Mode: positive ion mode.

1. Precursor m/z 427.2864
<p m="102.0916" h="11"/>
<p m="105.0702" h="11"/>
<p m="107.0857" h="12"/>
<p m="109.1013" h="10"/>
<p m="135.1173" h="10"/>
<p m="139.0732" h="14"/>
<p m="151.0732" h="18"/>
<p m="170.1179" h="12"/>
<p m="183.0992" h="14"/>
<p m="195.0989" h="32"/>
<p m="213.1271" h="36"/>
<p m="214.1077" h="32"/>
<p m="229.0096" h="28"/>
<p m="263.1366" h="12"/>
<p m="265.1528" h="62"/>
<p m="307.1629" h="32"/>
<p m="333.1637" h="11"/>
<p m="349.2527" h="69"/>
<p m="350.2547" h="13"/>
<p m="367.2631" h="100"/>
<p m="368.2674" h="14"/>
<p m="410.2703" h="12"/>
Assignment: Fragments with one fitting formula: 170.1179 C9H16NO2+, 135.1173 C10H15+, 109.1013 C8H13+, 107.0857 C8H11+, 105.0702 C8H9+, 102.0916 C5H12NO+. No confident formula. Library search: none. Elutes at 141 s.

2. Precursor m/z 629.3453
<p m="153.0910" h="4"/> <C9H13O2+>
<p m="159.1170" h="3"/>
<p m="198.1126" h="100"/> <C10H16NO3+>
<p m="199.1161" h="6"/>
<p m="210.1127" h="12"/> <C11H16NO3+>
<p m="368.2222" h="12"/> <C23H30NO3+>
<p m="378.2066" h="6"/> <C24H28NO3+>
<p m="386.2331" h="7"/>
<p m="396.2169" h="10"/> <C24H30NO4+>
<p m="414.2273" h="9"/> <C24H32NO5+>
<p m="433.1645" h="3"/>
Assignment: Ion formula probably C35H45N6O5+. Elutes at 249 s.

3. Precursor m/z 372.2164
<p m="57.0702" h="22"/> <C4H9+>
<p m="71.0856" h="27"/> <C5H11+>
<p m="81.0700" h="24"/> <C6H9+>
<p m="101.0598" h="50"/> <C5H9O2+>
<p m="107.0856" h="24"/> <C8H11+>
<p m="111.0441" h="41"/> <C6H7O2+>
<p m="129.0547" h="74"/> <C6H9O3+>
<p m="147.0653" h="100"/> <C6H11O4+>
<p m="159.1169" h="22"/> <C12H15+>
<p m="195.1170" h="23"/> <C15H15+ loss of C7H15NO4>
<p m="204.0907" h="25"/>
<p m="249.1643" h="36"/> <C19H21+ loss of C3H9NO4>
<p m="251.1797" h="53"/> <C19H23+ loss of C3H7NO4>
<p m="267.1744" h="30"/> <C19H23O+ loss of C3H7NO3>
<p m="269.1902" h="34"/> <C19H25O+ loss of C3H5NO3>
<p m="277.1587" h="33"/> <C20H21O+ loss of C2H9NO3>
<p m="278.1351" h="54"/>
<p m="295.1690" h="46"/> <C20H23O2+ loss of C2H7NO2>
<p m="329.2113" h="23"/> <C21H29O3+ loss of HNCO>
<p m="332.0455" h="21"/>
<p m="355.1906" h="20"/> <C22H27O4+ loss of NH3>
<p m="372.2170" h="42"/> <C22H30NO4+ precursor>
Assignment: Ion formula probably C22H30NO4+. Elutes at 287 s.

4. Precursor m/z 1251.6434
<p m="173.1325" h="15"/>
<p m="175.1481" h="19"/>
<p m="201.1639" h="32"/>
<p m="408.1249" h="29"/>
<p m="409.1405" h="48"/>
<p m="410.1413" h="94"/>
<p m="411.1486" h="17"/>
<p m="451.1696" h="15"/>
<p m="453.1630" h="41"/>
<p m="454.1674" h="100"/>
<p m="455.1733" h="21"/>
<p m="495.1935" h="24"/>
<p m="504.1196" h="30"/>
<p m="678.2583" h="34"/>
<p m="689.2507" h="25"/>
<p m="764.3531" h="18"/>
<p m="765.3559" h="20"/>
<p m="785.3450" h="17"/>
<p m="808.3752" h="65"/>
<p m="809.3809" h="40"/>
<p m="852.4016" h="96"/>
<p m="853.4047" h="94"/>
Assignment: Fragments with one fitting formula: 173.1325 C13H17+. No confident formula. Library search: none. Elutes at 440 s.

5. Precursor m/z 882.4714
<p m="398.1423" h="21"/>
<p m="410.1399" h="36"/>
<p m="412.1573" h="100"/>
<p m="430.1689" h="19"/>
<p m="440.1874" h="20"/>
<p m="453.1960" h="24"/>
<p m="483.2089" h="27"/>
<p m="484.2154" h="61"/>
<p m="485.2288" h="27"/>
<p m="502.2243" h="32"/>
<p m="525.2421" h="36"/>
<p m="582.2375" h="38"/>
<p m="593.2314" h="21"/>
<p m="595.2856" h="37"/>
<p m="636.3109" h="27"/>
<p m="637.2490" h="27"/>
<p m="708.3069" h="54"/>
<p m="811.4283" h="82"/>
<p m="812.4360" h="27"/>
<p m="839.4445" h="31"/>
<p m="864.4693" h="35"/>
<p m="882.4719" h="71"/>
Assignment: No confident formula. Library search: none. Elutes at 634 s.

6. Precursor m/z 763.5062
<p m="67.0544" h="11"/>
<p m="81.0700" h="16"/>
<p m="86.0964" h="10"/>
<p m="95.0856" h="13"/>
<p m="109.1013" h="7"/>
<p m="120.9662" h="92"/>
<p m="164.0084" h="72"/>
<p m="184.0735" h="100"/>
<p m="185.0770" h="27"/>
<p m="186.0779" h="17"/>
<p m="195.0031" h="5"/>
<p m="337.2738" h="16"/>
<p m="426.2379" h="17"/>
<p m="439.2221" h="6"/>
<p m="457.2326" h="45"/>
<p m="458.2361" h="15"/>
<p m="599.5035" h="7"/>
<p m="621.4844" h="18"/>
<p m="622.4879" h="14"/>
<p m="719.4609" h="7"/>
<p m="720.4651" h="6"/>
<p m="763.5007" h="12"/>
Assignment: Ion formula probably C41H74NNaO8P+. What was isolated is the M+1 isotope of that ion. Elutes at 722 s.

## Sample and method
Species: Alternaria
Acquired on: Q Exactive
Run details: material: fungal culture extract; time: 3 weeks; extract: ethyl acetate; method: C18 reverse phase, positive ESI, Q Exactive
Title: Chemical and Genetic Fungal Diversity
MassIVE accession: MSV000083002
